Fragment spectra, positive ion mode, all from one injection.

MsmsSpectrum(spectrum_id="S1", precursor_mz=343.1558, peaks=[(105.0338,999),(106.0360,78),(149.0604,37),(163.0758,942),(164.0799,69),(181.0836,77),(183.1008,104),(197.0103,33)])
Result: Tentatively Di(propylene glycol) dibenzoate, CC(COCC(C)OC(=O)c1ccccc1)OC(=O)c1ccccc1 (C20H22O5, [M+H]+). Class: Benzene and substituted derivatives. tR 1.2 min.
Peak assignments: 183.1008 C10H15O3+; 163.0758 C10H11O2+; 105.0338 C7H5O+
Structure candidates for C20H22O5 [M+H]+, most likely first: Di(propylene glycol) dibenzoate, CC(COCC(C)OC(=O)c1ccccc1)OC(=O)c1ccccc1: 60%; 2-(2-benzoyloxypropoxy)propyl benzoate, CC(COC(=O)c1ccccc1)OCC(C)OC(=O)c1ccccc1: 11%; 3-(3-benzoyloxypropoxy)propyl benzoate, O=C(OCCCOCCCOC(=O)c1ccccc1)c1ccccc1: 10%; 2-(1-benzoyloxypropan-2-yloxy)propyl benzoate, CC(COC(=O)c1ccccc1)OC(C)COC(=O)c1ccccc1: 9%; something else: 10%

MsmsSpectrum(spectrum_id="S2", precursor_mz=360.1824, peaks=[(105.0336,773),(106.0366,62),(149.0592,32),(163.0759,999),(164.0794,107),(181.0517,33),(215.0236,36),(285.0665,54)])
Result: Tentatively Di(propylene glycol) dibenzoate, CC(COCC(C)OC(=O)c1ccccc1)OC(=O)c1ccccc1 (C20H22O5, [M+NH4]+). tR 1.2 min.
Peak assignments: 163.0759 C10H11O2+; 105.0336 C7H5O+
Structure candidates for C20H22O5 [M+NH4]+, most likely first: Di(propylene glycol) dibenzoate, CC(COCC(C)OC(=O)c1ccccc1)OC(=O)c1ccccc1: 62%; 2-(2-benzoyloxypropoxy)propyl benzoate, CC(COC(=O)c1ccccc1)OCC(C)OC(=O)c1ccccc1: 14%; 2-(1-benzoyloxypropan-2-yloxy)propyl benzoate, CC(COC(=O)c1ccccc1)OC(C)COC(=O)c1ccccc1: 6%; 3-(3-benzoyloxypropoxy)propyl benzoate, O=C(OCCCOCCCOC(=O)c1ccccc1)c1ccccc1: 4%; something else: 14%

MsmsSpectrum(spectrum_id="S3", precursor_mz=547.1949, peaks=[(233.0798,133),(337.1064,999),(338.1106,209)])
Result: Ranked ion formulas (unconfirmed): C26H31N2O11+, score 0.11. tR 1.4 min.

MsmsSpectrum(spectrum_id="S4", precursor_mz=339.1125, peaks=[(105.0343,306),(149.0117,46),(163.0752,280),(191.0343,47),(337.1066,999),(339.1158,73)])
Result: Tentatively Diethylene glycol dibenzoate, O=C(OCCOCCOC(=O)c1ccccc1)c1ccccc1 (C18H18O5, [M+Na]+). What was isolated is the M+2 isotope of that ion. tR 1.5 min.

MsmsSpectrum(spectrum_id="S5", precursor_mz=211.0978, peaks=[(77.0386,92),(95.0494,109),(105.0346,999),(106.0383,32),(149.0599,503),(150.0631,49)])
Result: Likely 2-(2-Hydroxyethoxy)ethyl benzoate, O=C(OCCOCCO)c1ccccc1 (C11H14O4, [M+H]+). tR 1.6 min.
Peak assignments: 149.0599 C9H9O2+ loss of C2H6O2; 105.0346 C7H5O+ benzoyl; 95.0494 C6H7O+; 77.0386 C6H5+ phenyl
Structure candidates for C11H14O4 [M+H]+, most likely first: 2-(2-Hydroxyethoxy)ethyl benzoate, O=C(OCCOCCO)c1ccccc1: 75%; something else: 25%

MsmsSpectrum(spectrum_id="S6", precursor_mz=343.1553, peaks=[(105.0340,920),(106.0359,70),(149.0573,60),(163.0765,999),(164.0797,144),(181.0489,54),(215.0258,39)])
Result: Tentatively Di(propylene glycol) dibenzoate, CC(COCC(C)OC(=O)c1ccccc1)OC(=O)c1ccccc1 (C20H22O5, [M+H]+). tR 1.7 min.
Peak assignments: 181.0489 C9H9O4+; 163.0765 C10H11O2+; 105.0340 C7H5O+
Structure candidates for C20H22O5 [M+H]+, most likely first: Di(propylene glycol) dibenzoate, CC(COCC(C)OC(=O)c1ccccc1)OC(=O)c1ccccc1: 60%; 2-(2-benzoyloxypropoxy)propyl benzoate, CC(COC(=O)c1ccccc1)OCC(C)OC(=O)c1ccccc1: 11%; 3-(3-benzoyloxypropoxy)propyl benzoate, O=C(OCCCOCCCOC(=O)c1ccccc1)c1ccccc1: 10%; 2-(1-benzoyloxypropan-2-yloxy)propyl benzoate, CC(COC(=O)c1ccccc1)OC(C)COC(=O)c1ccccc1: 9%; something else: 10%

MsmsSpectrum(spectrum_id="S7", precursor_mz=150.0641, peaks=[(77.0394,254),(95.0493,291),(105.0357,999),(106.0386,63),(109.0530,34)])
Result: The ion is C9H9O2+. What was isolated is the M+1 isotope of that ion. tR 1.7 min.

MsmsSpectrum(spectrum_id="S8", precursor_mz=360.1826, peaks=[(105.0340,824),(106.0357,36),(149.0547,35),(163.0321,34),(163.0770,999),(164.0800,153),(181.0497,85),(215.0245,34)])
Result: Tentatively Di(propylene glycol) dibenzoate, CC(COCC(C)OC(=O)c1ccccc1)OC(=O)c1ccccc1 (C20H22O5, [M+NH4]+). tR 1.8 min.
Peak assignments: 181.0497 C9H9O4+; 163.0770 C10H11O2+; 105.0340 C7H5O+
Structure candidates for C20H22O5 [M+NH4]+, most likely first: Di(propylene glycol) dibenzoate, CC(COCC(C)OC(=O)c1ccccc1)OC(=O)c1ccccc1: 62%; 2-(2-benzoyloxypropoxy)propyl benzoate, CC(COC(=O)c1ccccc1)OCC(C)OC(=O)c1ccccc1: 14%; 2-(1-benzoyloxypropan-2-yloxy)propyl benzoate, CC(COC(=O)c1ccccc1)OC(C)COC(=O)c1ccccc1: 6%; 3-(3-benzoyloxypropoxy)propyl benzoate, O=C(OCCCOCCCOC(=O)c1ccccc1)c1ccccc1: 4%; something else: 14%

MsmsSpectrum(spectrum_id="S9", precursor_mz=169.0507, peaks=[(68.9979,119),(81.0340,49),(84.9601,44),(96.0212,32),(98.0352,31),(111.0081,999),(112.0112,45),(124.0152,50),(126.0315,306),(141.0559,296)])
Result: Tentatively 2,6-Dimethoxyquinone, COC1=CC(=O)C=C(OC)C1=O (C8H8O4, [M+H]+). tR 1.8 min.
Peak assignments: 141.0559 C7H9O3+ loss of CO; 111.0081 C5H3O3+ loss of C3H6O; 81.0340 C5H5O+ loss of C3H4O3; 68.9979 C3HO2+
Structure candidates for C8H8O4 [M+H]+, most likely first: 2,6-Dimethoxyquinone, COC1=CC(=O)C=C(OC)C1=O: 60%; 2,5-Dimethoxy-1,4-benzoquinone, COC1=CC(=O)C(OC)=CC1=O: 14%; 4,5-dimethoxycyclohexa-3,5-diene-1,2-dione, COC1=CC(=O)C(=O)C=C1OC: 5%; 3,5-dimethoxycyclohexa-3,5-diene-1,2-dione, COC1=CC(=O)C(=O)C(OC)=C1: 4%; something else: 17%

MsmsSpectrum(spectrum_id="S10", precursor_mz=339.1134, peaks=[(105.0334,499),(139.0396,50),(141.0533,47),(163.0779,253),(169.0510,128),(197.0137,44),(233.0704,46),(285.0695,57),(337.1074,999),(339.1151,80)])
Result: Tentatively Diethylene glycol dibenzoate, O=C(OCCOCCOC(=O)c1ccccc1)c1ccccc1 (C18H18O5, [M+Na]+). What was isolated is the M+2 isotope of that ion. tR 1.8 min.

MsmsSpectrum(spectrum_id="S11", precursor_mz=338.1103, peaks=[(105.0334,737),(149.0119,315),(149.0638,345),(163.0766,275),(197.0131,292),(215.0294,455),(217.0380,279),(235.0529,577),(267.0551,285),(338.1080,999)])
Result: Best ion formula, uncertain: C18H18NaO5+. What was isolated is the M+1 isotope of that ion. tR 2.0 min.

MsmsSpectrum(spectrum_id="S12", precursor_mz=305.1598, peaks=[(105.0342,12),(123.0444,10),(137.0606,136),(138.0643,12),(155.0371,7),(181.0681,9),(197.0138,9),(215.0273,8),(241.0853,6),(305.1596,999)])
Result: Likely Hexaethylene glycol, OCCOCCOCCOCCOCCOCCO (C12H26O7, [M+Na]+). This ion alone may not settle the call. tR 2.0 min.
Peak assignments: 305.1596 C12H26NaO7+ (precursor); 137.0606 C8H9O2+; 123.0444 C7H7O2+; 105.0342 C7H5O+

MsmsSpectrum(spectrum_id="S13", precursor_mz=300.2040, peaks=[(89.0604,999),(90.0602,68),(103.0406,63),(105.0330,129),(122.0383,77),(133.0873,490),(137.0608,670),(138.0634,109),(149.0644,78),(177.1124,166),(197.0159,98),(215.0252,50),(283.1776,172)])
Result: Likely Hexaethylene glycol, OCCOCCOCCOCCOCCOCCO (C12H26O7, [M+NH4]+). tR 2.1 min.
Peak assignments: 283.1776 C12H27O7+ loss of NH3; 137.0608 C8H9O2+; 133.0873 C6H13O3+; 105.0330 C7H5O+; 103.0406 C4H7O3+; 89.0604 C4H9O2+
Structure candidates for C12H26O7 [M+NH4]+, most likely first: Hexaethylene glycol, OCCOCCOCCOCCOCCOCCO: 82%; something else: 18%

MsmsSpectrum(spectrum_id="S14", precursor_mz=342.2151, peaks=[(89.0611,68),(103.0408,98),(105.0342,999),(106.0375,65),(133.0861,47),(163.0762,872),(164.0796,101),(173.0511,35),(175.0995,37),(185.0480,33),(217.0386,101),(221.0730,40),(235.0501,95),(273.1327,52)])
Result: By mass alone: 89.0611 C4H9O2+. tR 2.1 min.

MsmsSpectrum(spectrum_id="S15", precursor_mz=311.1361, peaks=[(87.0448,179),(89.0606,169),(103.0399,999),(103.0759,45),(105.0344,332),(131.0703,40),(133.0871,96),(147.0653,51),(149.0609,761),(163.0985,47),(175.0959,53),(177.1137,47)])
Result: Ranked ion formulas (unconfirmed): C12H23O9+, score 0.61. Top candidate: [M+H]+ of C12H22O9. Under C12H23O9+: fragment formulas: 177.1137 C8H17O4+, 175.0959 C8H15O4+, 163.0985 C7H15O4+, 149.0609 C9H9O2+, 147.0653 C6H11O4+, 133.0871 C6H13O3+, 131.0703 C6H11O3+, 105.0344 C7H5O+, 103.0759 C5H11O2+, 103.0399 C4H7O3+, 89.0606 C4H9O2+, 87.0448 C4H7O2+. tR 2.2 min.

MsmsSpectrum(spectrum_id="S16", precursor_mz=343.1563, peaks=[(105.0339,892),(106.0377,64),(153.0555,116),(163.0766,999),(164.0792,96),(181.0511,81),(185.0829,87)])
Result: Tentatively Di(propylene glycol) dibenzoate, CC(COCC(C)OC(=O)c1ccccc1)OC(=O)c1ccccc1 (C20H22O5, [M+H]+). tR 2.3 min.
Peak assignments: 185.0829 C9H13O4+; 181.0511 C9H9O4+; 163.0766 C10H11O2+; 153.0555 C8H9O3+; 105.0339 C7H5O+
Structure candidates for C20H22O5 [M+H]+, most likely first: Di(propylene glycol) dibenzoate, CC(COCC(C)OC(=O)c1ccccc1)OC(=O)c1ccccc1: 60%; 2-(2-benzoyloxypropoxy)propyl benzoate, CC(COC(=O)c1ccccc1)OCC(C)OC(=O)c1ccccc1: 11%; 3-(3-benzoyloxypropoxy)propyl benzoate, O=C(OCCCOCCCOC(=O)c1ccccc1)c1ccccc1: 10%; 2-(1-benzoyloxypropan-2-yloxy)propyl benzoate, CC(COC(=O)c1ccccc1)OC(C)COC(=O)c1ccccc1: 9%; something else: 10%

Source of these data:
Organism or sample type: Homo sapiens
Mass spectrometer: maXis
Preparation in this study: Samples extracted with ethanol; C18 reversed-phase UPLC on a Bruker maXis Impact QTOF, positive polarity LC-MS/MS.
Clinical group: healthy late preterm infant
Material: feces
Method: C18 RP-UPLC maXis Impact positive mode
